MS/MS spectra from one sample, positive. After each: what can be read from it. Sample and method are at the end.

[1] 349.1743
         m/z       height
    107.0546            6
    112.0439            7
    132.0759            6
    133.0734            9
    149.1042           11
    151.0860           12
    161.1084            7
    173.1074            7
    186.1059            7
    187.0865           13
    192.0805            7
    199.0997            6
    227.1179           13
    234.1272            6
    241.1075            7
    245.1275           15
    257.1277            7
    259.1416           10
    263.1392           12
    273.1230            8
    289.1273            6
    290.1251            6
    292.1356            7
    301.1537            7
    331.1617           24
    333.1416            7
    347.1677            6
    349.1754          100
Neutral losses: H2O to 331.1617. Eluted at 163 s.

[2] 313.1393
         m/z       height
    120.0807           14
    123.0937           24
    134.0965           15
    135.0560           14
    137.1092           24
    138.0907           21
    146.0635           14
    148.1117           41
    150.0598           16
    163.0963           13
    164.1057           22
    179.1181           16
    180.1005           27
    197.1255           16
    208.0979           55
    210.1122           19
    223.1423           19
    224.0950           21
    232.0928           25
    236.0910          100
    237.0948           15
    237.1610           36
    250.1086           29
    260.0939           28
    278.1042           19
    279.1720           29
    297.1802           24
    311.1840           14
By mass alone: 148.1117 C10H14N+, 134.0965 C9H12N+, 120.0807 C8H10N+. Tentative formulas, best first: C14H21N2O6+, score 0.31. Eluted at 164 s.

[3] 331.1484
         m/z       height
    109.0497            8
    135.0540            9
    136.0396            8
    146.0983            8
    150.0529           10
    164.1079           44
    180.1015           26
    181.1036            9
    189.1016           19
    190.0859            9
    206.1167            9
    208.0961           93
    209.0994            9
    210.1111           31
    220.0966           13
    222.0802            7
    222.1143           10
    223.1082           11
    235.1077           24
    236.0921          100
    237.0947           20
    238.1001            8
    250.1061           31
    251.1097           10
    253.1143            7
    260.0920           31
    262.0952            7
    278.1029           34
By mass alone: 164.1079 C10H14NO+. Tentative formulas, best first: C14H23N2O7+, score 0.10. Eluted at 165 s.

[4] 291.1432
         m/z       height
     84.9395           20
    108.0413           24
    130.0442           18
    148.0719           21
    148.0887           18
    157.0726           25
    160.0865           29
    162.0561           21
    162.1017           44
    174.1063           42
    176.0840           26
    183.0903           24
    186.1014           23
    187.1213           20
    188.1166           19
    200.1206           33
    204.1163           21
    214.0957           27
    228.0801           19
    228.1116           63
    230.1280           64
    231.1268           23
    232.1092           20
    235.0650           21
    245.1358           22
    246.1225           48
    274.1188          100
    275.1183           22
Neutral losses: CH3NO to 246.1225, C5H7NO3 to 162.1017. Tentative formulas, best first: C14H19N4O3+, score 0.85. Top candidate: [M+H]+ of C14H18N4O3. Assuming C14H19N4O3+: assigned ions: 274.1188 C14H16N3O3+, 230.1280 C13H16N3O+, 228.1116 C13H14N3O+. Eluted at 170 s.

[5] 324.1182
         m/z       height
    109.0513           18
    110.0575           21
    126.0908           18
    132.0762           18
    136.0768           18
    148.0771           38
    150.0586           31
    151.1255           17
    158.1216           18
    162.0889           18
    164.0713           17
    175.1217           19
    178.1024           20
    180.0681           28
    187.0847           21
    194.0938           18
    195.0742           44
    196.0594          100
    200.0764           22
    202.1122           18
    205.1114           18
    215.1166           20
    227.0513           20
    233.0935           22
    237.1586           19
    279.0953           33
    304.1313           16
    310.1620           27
Neutral losses: CH3NO to 279.0953, C5H7NO3 to 195.0742. By mass alone: 136.0768 C8H10NO+. Eluted at 173 s.

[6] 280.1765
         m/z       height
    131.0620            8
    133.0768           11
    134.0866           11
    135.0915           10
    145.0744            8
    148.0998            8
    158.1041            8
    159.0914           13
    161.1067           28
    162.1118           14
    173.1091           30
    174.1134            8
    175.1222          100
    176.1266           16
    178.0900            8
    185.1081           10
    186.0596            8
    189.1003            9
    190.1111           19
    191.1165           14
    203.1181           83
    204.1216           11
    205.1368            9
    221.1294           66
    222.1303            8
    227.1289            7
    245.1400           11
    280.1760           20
Neutral losses: H2O + NH3 to 245.1400. By mass alone: 159.0914 C10H11N2+. Eluted at 174 s.

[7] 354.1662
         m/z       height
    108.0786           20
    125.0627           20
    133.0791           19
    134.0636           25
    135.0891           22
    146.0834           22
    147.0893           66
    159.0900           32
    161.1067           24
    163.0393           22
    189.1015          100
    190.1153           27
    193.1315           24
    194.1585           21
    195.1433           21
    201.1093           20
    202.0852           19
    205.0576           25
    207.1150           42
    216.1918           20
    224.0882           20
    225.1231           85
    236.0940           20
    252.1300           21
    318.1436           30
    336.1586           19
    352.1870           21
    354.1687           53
Neutral losses: 2 H2O to 318.1436, C5H7NO3 to 225.1231. By mass alone: 161.1067 C10H13N2+. Eluted at 176 s.

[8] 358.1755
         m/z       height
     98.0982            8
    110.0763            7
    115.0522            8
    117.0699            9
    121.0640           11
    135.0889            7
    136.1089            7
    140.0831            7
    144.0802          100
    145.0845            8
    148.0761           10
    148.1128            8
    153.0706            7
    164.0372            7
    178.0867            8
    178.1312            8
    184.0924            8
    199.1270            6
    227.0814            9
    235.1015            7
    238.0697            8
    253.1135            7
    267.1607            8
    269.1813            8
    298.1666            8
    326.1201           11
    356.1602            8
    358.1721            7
By mass alone: 148.1128 C10H14N+, 144.0802 C10H10N+, 117.0699 C9H9+. Eluted at 183 s.

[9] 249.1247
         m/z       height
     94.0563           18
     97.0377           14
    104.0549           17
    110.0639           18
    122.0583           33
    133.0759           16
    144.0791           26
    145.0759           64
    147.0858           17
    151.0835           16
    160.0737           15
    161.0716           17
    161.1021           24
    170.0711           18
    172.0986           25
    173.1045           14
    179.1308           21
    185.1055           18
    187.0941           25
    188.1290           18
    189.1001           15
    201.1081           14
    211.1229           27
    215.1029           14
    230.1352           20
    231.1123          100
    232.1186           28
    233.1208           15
Unassigned. Eluted at 187 s.

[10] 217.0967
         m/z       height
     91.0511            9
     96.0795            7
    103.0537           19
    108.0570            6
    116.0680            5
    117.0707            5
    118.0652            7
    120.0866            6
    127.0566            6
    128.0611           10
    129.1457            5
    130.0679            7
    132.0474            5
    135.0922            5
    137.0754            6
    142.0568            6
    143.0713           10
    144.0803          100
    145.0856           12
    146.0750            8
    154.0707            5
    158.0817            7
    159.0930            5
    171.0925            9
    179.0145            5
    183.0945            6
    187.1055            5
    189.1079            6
Assigned ions: 171.0925 C11H11N2+, 144.0803 C10H10N+, 118.0652 C8H8N+, 103.0537 C8H7+, 96.0795 C6H10N+, 91.0511 C2H7N2O2+. C12H13N2O2+; most likely C12H12N2O2 as [M+H]+. No structure assigned. Confidence 0.85. Eluted at 188 s.

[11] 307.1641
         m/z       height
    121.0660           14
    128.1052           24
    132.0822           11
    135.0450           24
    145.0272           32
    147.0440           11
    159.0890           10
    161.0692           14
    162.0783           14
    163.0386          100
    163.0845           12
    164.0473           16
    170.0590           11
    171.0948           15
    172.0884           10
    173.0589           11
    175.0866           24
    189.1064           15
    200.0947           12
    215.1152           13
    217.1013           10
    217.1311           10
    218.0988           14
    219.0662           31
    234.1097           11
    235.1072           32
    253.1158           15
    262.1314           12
Ion formula probably C16H23N2O4+. This scan alone may not settle the call. Confidence 0.61. Eluted at 193 s.

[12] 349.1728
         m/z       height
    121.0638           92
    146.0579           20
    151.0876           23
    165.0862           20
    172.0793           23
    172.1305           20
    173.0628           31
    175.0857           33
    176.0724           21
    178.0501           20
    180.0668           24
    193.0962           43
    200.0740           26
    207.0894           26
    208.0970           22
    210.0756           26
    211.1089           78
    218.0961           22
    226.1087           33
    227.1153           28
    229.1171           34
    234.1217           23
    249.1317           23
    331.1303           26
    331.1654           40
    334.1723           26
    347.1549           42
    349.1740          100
Tentative formulas, best first: C13H25N4O7+, score 0.10. Eluted at 200 s.

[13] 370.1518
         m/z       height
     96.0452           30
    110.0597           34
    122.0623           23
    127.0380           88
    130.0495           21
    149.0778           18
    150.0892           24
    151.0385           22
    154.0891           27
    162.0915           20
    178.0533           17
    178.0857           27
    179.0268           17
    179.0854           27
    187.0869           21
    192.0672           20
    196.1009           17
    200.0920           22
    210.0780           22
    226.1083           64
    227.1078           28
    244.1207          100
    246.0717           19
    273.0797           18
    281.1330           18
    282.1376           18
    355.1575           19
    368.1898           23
By mass alone: 130.0495 C5H8NO3+, 96.0452 C5H6NO+. Eluted at 201 s.

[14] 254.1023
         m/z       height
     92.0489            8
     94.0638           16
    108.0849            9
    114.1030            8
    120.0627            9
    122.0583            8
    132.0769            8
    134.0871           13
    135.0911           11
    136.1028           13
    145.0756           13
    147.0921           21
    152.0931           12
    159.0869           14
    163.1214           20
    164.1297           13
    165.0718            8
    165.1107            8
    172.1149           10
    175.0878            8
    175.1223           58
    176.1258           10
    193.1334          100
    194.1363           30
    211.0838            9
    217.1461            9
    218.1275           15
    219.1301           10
By mass alone: 145.0756 C9H9N2+, 135.0911 C8H11N2+, 92.0489 C6H6N+. Eluted at 205 s.

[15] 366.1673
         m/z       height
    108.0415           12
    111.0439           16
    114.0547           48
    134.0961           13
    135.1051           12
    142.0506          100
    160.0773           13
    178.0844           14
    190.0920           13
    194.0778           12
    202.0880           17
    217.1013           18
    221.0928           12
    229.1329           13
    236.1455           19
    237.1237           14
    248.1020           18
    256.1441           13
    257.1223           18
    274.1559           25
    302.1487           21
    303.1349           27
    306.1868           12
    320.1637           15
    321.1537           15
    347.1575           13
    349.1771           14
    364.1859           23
Neutral losses: CH2O2 to 320.1637, C5H7NO3 to 237.1237. By mass alone: 134.0961 C9H12N+, 114.0547 C5H8NO2+. Eluted at 206 s.

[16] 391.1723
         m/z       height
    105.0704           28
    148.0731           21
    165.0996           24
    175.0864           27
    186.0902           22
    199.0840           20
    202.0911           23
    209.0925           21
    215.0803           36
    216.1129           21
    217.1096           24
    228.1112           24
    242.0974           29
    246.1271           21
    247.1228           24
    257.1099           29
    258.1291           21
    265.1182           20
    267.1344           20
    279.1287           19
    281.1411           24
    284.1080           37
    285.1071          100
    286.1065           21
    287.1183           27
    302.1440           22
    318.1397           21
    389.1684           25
By mass alone: 105.0704 C8H9+. Eluted at 207 s.

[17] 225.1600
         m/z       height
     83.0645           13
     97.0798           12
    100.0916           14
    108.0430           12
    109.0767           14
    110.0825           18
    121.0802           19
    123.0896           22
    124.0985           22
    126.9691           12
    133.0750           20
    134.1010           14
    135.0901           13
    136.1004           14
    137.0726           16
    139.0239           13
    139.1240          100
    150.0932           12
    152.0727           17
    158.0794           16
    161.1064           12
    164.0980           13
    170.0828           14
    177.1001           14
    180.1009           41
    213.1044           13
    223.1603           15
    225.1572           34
Ion formula probably C12H21N2O2+. This spectrum alone may not be enough to confirm it. Some main peaks are unassigned, so the spectrum may be mixed. Eluted at 210 s.

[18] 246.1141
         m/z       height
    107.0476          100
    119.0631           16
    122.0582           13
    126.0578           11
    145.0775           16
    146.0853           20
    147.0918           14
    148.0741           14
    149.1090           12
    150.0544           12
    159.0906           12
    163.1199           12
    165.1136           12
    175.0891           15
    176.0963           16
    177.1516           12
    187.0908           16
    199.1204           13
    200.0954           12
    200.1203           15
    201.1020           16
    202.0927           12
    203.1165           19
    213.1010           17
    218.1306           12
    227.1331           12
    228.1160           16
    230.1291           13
No confident match or formula. Eluted at 215 s.

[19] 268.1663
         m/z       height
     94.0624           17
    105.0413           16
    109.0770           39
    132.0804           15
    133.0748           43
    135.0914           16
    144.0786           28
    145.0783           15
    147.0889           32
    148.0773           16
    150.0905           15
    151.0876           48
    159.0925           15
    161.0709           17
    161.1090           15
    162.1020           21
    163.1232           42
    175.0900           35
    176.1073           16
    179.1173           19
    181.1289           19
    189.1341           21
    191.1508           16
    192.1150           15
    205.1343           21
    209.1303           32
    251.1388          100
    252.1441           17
Neutral losses: NH3 to 251.1388. Tentative formulas, best first: C13H22N3O3+, score 0.71. Top candidate: [M+H]+ of C13H21N3O3. Assuming C13H22N3O3+: main product ions: 251.1388 C13H19N2O3+, 151.0876 C8H11N2O+. Eluted at 216 s.

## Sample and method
Source: Solanum tuberosum
Acquired on: maXis Impact
Flesh color: Red
Strain: All Red
Treatment: Chips
Material: potato tuber
Method: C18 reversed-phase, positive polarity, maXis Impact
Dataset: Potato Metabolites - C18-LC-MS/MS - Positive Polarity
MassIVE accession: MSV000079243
